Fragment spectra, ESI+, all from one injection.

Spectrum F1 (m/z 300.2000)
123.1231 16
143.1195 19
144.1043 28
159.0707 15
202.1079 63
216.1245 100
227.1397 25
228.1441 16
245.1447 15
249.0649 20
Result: By mass alone: 143.1195 C7H15N2O+. RT 2.8 min.

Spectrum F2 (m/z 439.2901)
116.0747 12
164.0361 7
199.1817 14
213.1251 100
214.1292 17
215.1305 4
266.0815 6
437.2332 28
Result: Tentatively CCC(C)C(N)C(=O)NC(CC(C)C)C(=O)N1CCCC1C(=O)N1CCCC1C(=O)O or a related isomer (C22H38N4O5, [M+H]+). Class: Polypeptides. Estimated probability 0.50. RT 2.8 min.
Peak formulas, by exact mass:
  m/z 164.0361 C8H6NO3+
  m/z 199.1817 C11H23N2O+
  m/z 213.1251 C10H17N2O3+
Structure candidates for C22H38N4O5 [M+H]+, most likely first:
  CCC(C)C(N)C(=O)NC(CC(C)C)C(=O)N1CCCC1C(=O)N1CCCC1C(=O)O: 0.15
  CCC(C)C(NC(=O)C(N)CC(C)C)C(=O)N1CCCC1C(=O)N1CCCC1C(=O)O (in silico): 0.06
  CC(C)CC(N)C(=O)NC(CC(C)C)C(=O)N1CCCC1C(=O)N1CCCC1C(=O)O (in silico): 0.05
  CCC(C)C(N)C(=O)NC(C(=O)N1CCCC1C(=O)N1CCCC1C(=O)O)C(C)CC (in silico): 0.04
  none of these: 0.70

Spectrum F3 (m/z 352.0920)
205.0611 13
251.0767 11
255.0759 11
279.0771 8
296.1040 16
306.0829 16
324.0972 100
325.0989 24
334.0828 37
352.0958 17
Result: Ion C18H14N3O5+, likely [M+H]+ of C18H13N3O5; structure open. Estimated probability 0.86. RT 3.0 min.
Peak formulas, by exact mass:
  m/z 205.0611 C10H9N2O3+
  m/z 255.0759 C14H11N2O3+ (loss of C4H3NO2)
  m/z 279.0771 C16H11N2O3+ (loss of C2H3NO2)
  m/z 296.1040 C16H14N3O3+ (loss of C2O2)
  m/z 324.0972 C17H14N3O4+ (loss of CO)
  m/z 334.0828 C18H12N3O4+ (loss of H2O)
  m/z 352.0958 C18H14N3O5+ (precursor)

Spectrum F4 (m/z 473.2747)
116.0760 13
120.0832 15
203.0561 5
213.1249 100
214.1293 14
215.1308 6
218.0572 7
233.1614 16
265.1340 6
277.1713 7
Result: Tentative composition C25H37N4O5+. Estimated probability 0.58. RT 3.0 min.
Peak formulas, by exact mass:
  m/z 203.0561 C9H7N4O2+
  m/z 213.1249 C10H17N2O3+
  m/z 218.0572 C10H8N3O3+
  m/z 233.1614 C9H21N4O3+
  m/z 265.1340 C17H17N2O+
  m/z 277.1713 C19H21N2+
Structure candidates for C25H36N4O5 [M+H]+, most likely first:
  Ile-Phe-Pro-Pro, CCC(C)C(N)C(=O)NC(Cc1ccccc1)C(=O)N1CCCC1C(=O)N1CCCC1C(=O)O: 0.19
  CC(C)CC(NC(=O)C(N)Cc1ccccc1)C(=O)N1CCCC1C(=O)N1CCCC1C(=O)O (in silico): 0.03
  CCC(C)C(NC(=O)C(N)Cc1ccccc1)C(=O)N1CCCC1C(=O)N1CCCC1C(=O)O (in silico): 0.03
  none of these: 0.75

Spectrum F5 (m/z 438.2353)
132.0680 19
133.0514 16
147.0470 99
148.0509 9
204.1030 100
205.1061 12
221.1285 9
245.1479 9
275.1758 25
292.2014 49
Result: Likely Dicoumaroyl Spermidine, O=C(C=Cc1ccc(O)cc1)NCCCCNCCCNC(=O)C=Cc1ccc(O)cc1 (C25H31N3O4, [M+H]+). Estimated probability 0.75. RT 3.1 min.
Peak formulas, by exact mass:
  m/z 132.0680 C8H8N2+•
  m/z 133.0514 C5H9O4+
  m/z 204.1030 C12H14NO2+ from *CCCNC(=O)C=Cc1ccc(O)cc1
  m/z 221.1285 C12H17N2O2+ from *NCCCNC(=O)C=Cc1ccc(O)cc1
  m/z 275.1758 C16H23N2O2+
  m/z 292.2014 C16H26N3O2+
Structure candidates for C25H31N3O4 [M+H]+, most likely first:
  Dicoumaroyl Spermidine, O=C(C=Cc1ccc(O)cc1)NCCCCNCCCNC(=O)C=Cc1ccc(O)cc1: 0.75
  O=C1CC(c2ccc(O)cc2)NCCCN(C(=O)C=Cc2ccc(O)cc2)CCCCN1: 0.07
  none of these: 0.18

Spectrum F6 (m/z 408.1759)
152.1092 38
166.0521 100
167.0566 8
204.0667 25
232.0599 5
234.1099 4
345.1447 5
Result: Tentative composition C19H26N3O7+. Estimated probability 0.60. RT 3.1 min.
Peak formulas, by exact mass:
  m/z 166.0521 C8H8NO3+
  m/z 204.0667 C11H10NO3+
  m/z 345.1447 C18H21N2O5+ (loss of CH5NO2)

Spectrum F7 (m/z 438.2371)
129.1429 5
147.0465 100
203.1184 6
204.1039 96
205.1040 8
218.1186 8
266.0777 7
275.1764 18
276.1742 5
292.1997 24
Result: Likely Dicoumaroyl Spermidine, O=C(C=Cc1ccc(O)cc1)NCCCCNCCCNC(=O)C=Cc1ccc(O)cc1 (C25H31N3O4, [M+H]+). RT 3.1 min.

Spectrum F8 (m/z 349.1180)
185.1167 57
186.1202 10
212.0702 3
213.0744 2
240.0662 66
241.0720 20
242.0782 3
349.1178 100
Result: The ion is C20H17N2O4+. A better scan would help confirm this. RT 3.2 min.

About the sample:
Species: Trachymyrmex septentrionalis
Mass spectrometer: impact
This injection: extract: dichloromethane-methanol 2:1; treatment: Trichoderma sp. JKS1879
Title: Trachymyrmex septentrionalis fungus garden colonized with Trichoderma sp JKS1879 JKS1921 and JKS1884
